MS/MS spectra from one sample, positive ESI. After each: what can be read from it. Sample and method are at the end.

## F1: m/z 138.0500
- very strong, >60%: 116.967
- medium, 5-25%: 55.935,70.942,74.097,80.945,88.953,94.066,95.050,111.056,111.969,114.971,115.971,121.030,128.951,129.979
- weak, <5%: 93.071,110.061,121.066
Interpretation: No confident formula. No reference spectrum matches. Retention time: 8.8 min.

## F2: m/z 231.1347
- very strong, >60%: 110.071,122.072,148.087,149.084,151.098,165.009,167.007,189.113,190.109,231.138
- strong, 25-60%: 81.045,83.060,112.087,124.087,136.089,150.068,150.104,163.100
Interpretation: Small ions: 83.060 C4H7N2+, 81.045 C4H5N2+. No confident formula. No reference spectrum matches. Retention time: 6.4 min.

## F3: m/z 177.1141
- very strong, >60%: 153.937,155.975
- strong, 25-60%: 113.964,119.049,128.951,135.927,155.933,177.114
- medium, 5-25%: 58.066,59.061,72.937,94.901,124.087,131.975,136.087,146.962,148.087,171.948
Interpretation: Likely inorganic or metal-containing ion. A better scan would help confirm this. Retention time: 7.8 min.

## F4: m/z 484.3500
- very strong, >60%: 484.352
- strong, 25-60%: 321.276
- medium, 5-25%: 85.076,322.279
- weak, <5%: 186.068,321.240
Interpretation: Small ions: 85.076 C4H9N2+. Ranked ion formulas (unconfirmed): C24H46N5O5+, score 0.08. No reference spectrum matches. Retention time: 5.7 min.

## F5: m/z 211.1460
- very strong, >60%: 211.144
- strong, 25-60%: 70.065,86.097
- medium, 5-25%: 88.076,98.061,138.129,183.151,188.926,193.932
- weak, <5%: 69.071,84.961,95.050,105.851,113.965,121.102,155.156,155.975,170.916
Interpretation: Losses from the precursor: CO to 183.151. Small ions: 121.102 C9H13+, 98.061 C5H8NO+, 95.050 C6H7O+, 88.076 C4H10NO+, 86.097 C5H12N+, 70.065 C4H8N+, 69.071 C5H9+. No confident formula. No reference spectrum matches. Retention time: 8.5 min.

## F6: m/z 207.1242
- very strong, >60%: 149.062,150.066 [C7H8N3O+],165.114 [C8H13N4+]
- strong, 25-60%: 84.960,124.089,148.087 [C8H10N3+],166.098 [C8H12N3O+],207.127
- medium, 5-25%: 59.061 [C2H7N2+],83.061 [C4H7N2+],105.071 [C8H9+],107.061 [C6H7N2+],107.086 [C8H11+],115.965,135.082,143.998,149.072,166.119
Interpretation: Best ion formula, uncertain: C10H15N4O+. The call may need more than this one scan. Retention time: 4.9 min.

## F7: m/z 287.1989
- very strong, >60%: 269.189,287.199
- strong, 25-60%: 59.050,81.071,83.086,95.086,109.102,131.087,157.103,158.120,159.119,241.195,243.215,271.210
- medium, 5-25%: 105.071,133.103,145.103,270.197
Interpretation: Ion formula C19H27O2+; adduct and structure open. A better scan would help confirm this. Some main peaks are unassigned, so the spectrum may be mixed. Retention time: 3.5 min.

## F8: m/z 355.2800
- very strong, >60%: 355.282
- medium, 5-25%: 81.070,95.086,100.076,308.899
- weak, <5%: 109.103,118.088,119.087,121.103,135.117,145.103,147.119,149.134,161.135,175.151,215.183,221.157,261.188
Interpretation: Small ions: 135.117 C10H15+, 95.086 C7H11+, 81.070 C6H9+. No confident formula. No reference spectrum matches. Retention time: 5.6 min.

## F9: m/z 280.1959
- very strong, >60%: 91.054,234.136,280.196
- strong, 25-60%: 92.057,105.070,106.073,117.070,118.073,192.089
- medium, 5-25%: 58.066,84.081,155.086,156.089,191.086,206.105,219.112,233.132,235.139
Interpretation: Small ions: 58.066 C3H8N+. No confident formula. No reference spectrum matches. Retention time: 3.8 min.

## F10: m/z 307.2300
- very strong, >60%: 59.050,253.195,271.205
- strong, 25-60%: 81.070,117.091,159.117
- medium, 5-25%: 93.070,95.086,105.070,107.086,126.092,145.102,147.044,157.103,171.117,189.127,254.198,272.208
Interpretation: Small ions: 107.086 C8H11+, 105.070 C8H9+, 95.086 C7H11+, 93.070 C7H9+, 81.070 C6H9+, 59.050 C3H7O+. No confident formula. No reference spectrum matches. Retention time: 2.9 min.

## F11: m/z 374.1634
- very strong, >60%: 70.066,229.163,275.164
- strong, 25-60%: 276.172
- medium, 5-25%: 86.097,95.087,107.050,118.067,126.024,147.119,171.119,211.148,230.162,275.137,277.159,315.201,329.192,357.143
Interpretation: Small ions: 86.097 C5H12N+, 70.066 C4H8N+. No confident formula. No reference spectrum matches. Retention time: 3.2 min.

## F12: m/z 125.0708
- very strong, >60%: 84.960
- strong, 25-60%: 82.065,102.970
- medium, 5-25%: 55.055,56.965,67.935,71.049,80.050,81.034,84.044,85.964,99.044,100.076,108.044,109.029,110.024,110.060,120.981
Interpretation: Best ion formula, uncertain: C6H9N2O+. Some main peaks are unassigned, so the spectrum may be mixed. Retention time: 8.9 min.

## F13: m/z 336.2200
- very strong, >60%: 126.022 [C2H8NO3S+]
- medium, 5-25%: 57.070 [C4H9+],71.086 [C5H11+],81.070 [C6H9+],85.101 [C6H13+],95.086 [C7H11+],109.101 [C8H13+],301.215
- weak, <5%: 67.055,69.071 [C5H9+],93.071,105.071,108.013,119.087,123.118,128.019,131.087,299.066
Interpretation: C16H34NO4S+; most likely C16H33NO4S as [M+H]+. No structure assigned. Retention time: 5.1 min.
Possible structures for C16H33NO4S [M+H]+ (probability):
- 0.49 N-tetradecanoyl-taurine, CCCCCCCCCCCCCC(=O)NCCS(=O)(=O)O
- 0.51 something else

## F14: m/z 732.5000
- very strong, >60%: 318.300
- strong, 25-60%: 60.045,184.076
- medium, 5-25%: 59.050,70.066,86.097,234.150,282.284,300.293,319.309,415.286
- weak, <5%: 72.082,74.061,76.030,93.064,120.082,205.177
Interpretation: Small ions: 86.097 C5H12N+, 70.066 C4H8N+, 60.045 C2H6NO+, 59.050 C3H7O+. No confident formula. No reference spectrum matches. Retention time: 4.9 min.

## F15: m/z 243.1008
- very strong, >60%: 243.102 [C15H15O3+ (precursor)]
- strong, 25-60%: 119.049 [C8H7O+],121.065 [C8H9O+],133.065 [C9H9O+],149.060 [C9H9O2+],224.124
- medium, 5-25%: 56.965,91.054 [C7H7+],95.086 [C7H11+],105.070 [C8H9+],107.049 [C7H7O+],123.046,150.067 [C9H10O2+•],165.072,183.084,206.115,215.120,233.130
Interpretation: [M+H]+ of C15H14O3; probably Pinostilbene, COc1cc(O)cc(C=Cc2ccc(O)cc2)c1 or a near isomer. Class: Stilbenes. Retention time: 4.1 min.
Possible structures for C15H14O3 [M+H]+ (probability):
- 0.36 Pinostilbene, COc1cc(O)cc(C=Cc2ccc(O)cc2)c1
- 0.11 3-[2-(2-hydroxyphenyl)ethenyl]-5-methoxyphenol, COc1cc(O)cc(C=Cc2ccccc2O)c1
- 0.05 Desoxyrhapontigenin, COc1ccc(C=Cc2cc(O)cc(O)c2)cc1
- 0.03 3-[(E)-2-(3-hydroxyphenyl)ethenyl]-5-methoxyphenol, COc1cc(O)cc(C=Cc2cccc(O)c2)c1
- 0.45 something else

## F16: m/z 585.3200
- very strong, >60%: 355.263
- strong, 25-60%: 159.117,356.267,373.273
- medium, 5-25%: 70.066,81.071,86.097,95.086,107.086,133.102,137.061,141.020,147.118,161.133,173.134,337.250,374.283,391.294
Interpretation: Small ions: 161.133 C12H17+, 159.117 C12H15+, 147.118 C11H15+, 107.086 C8H11+, 95.086 C7H11+, 86.097 C5H12N+, 81.071 C6H9+, 70.066 C4H8N+. No confident formula. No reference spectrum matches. Retention time: 3.7 min.

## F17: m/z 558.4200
- very strong, >60%: 59.050 [C3H7O+]
- strong, 25-60%: 117.091 [C6H13O2+]
- medium, 5-25%: 57.034 [C3H5O+],175.133 [C9H19O3+]
- weak, <5%: 60.053,81.070,99.081,101.097,104.108,115.077,118.096,148.006,184.076,233.179,447.356
Interpretation: Likely PPG (9), CC(O)COC(C)COC(C)COC(C)COC(C)COC(C)COC(C)COC(C)COC(C)CO (C27H56O10, [M+NH4]+). Class: Organooxygen compounds. Retention time: 4.3 min.
Possible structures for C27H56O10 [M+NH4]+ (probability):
- 0.87 PPG (9), CC(O)COC(C)COC(C)COC(C)COC(C)COC(C)COC(C)COC(C)COC(C)CO
- 0.13 something else

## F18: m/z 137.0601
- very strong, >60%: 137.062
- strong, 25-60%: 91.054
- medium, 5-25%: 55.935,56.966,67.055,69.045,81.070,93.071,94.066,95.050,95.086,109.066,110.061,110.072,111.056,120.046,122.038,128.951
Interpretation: Losses from the precursor: CO to 109.066, C2H2O to 95.050, CO2 to 93.071, CH2O2 to 91.054. Small ions: 109.066 C7H9O+, 95.050 C6H7O+, 93.071 C7H9+, 91.054 C7H7+, 81.070 C6H9+, 69.045 C3H5N2+, 67.055 C5H7+. No confident formula. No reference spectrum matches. Retention time: 3.4 min.

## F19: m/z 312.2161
- very strong, >60%: 213.164 [C16H21+],231.174 [C16H23O+]
- strong, 25-60%: 147.080 [C10H11O+],232.177,249.185 [C16H25O2+],267.174
- medium, 5-25%: 81.070 [C6H9+],107.086 [C8H11+],119.086 [C9H11+],131.086 [C10H11+],145.065 [C10H9O+],145.101 [C11H13+],173.096,214.167,250.188,259.169 [C17H23O2+],277.179 [C17H25O3+],312.216 [C17H30NO4+ (precursor)]
Interpretation: C17H30NO4+; most likely C17H26O4 as [M+NH4]+. No structure assigned. Retention time: 3.1 min.

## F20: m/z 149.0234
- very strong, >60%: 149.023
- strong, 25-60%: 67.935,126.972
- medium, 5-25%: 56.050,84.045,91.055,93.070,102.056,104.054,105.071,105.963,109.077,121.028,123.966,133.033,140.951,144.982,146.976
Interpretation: Best ion formula, uncertain: C8H5O3+. Some main peaks are unassigned, so the spectrum may be mixed. Retention time: 4.6 min.

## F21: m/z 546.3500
- very strong, >60%: 104.107 [C5H14NO+],184.073
- medium, 5-25%: 60.081 [C3H10N+],86.096 [C5H12N+],125.000,185.077,546.356 [C26H54NNaO7P+ (precursor)]
- weak, <5%: 105.110,528.345
Interpretation: Best ion formula, uncertain: C26H54NNaO7P+. This ion alone may not settle the call. Retention time: 5.2 min.

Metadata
Source: Mus musculus
Mass spectrometer: Q Exactive
Preparation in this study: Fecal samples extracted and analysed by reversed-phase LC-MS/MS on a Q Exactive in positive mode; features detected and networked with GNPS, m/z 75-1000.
Sample: material: feces; genotype: Ldlr knockout; time: age 14.5 weeks; health: obstructive sleep apnea model; medium: high-fat diet; method: RPLC positive mode Q Exactive; treatment: intermittent hypoxia and hypercapnia
Study: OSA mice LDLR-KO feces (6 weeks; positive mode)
